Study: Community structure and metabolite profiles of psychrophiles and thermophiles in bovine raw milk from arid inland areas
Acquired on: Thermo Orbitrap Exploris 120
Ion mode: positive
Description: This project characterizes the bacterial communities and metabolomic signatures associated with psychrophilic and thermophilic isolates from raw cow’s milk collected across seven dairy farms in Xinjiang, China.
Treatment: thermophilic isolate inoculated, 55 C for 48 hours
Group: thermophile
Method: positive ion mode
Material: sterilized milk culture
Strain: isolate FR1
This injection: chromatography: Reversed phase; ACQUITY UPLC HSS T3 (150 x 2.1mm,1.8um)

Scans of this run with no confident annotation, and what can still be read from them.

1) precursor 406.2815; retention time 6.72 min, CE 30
strong (>30%): 129.0186 [C5H5O4+] 185.0820 [C9H13O4+]
medium (5-30%): 57.0702 [C4H9+] 62.9821 69.9267 86.0967 140.0400 157.0139 [C6H5O5+] 184.0741 [C9H12O4+•] 298.3242 333.1585 360.3253
Which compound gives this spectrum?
C20H40NO7+; most likely C20H36O7 as [M+NH4]+. No structure assigned. Confidence 0.79.
Structure candidates for C20H36O7 [M+NH4]+, most likely first: CCCCCCOC(=O)C(O)(CC(=O)OCCCC)CC(=O)OCCCC 0.23; CCCCCCOC(=O)CC(O)(CC(=O)OCCCC)C(=O)OCCCC (in silico) 0.08; 2-hydroxy-2-(2-oxo-2-tetradecoxyethyl)butanedioic acid, CCCCCCCCCCCCCCOC(=O)CC(O)(CC(=O)O)C(=O)O 0.04; not listed 0.65

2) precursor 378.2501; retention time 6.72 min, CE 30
strong (>30%): 69.0703 [C5H9+] 89.0601 [C4H9O2+] 129.0187 [C5H5O4+] 145.0764 185.0813 [C9H13O4+]
medium (5-30%): 57.0592 57.0702 [C4H9+] 71.0859 [C5H11+] 81.0697 [C6H9+] 83.0857 [C6H11+] 95.0856 [C7H11+] 106.1379 159.1167 [C12H15+]
Best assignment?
[M+NH4]+ of C18H32O7; best candidate, uncertain: Tributyl citrate, CCCCOC(=O)CC(O)(CC(=O)OCCCC)C(=O)OCCCC. Confidence 0.51.
Structure candidates for C18H32O7 [M+NH4]+, most likely first: Tributyl citrate, CCCCOC(=O)CC(O)(CC(=O)OCCCC)C(=O)OCCCC 0.51; tris(2-methylpropyl) 2-hydroxypropane-1,2,3-tricarboxylate, CC(C)COC(=O)CC(O)(CC(=O)OCC(C)C)C(=O)OCC(C)C 0.12; dibutyl 2-(1-butylperoxyethenyl)-2-hydroxybutanedioate, C=C(OOCCCC)C(O)(CC(=O)OCCCC)C(=O)OCCCC 0.11; CCCCCCCCOC(=O)CC(O)(CC(=O)OCCCC)C(=O)O 0.04; tributyl 1-hydroxypropane-1,2,3-tricarboxylate, CCCCOC(=O)CC(C(=O)OCCCC)C(O)C(=O)OCCCC 0.03; not listed 0.19

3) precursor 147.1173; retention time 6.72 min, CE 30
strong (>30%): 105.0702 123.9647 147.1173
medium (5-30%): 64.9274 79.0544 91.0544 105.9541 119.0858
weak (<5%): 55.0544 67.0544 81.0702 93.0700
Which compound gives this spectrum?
Ion formula probably C11H15+.
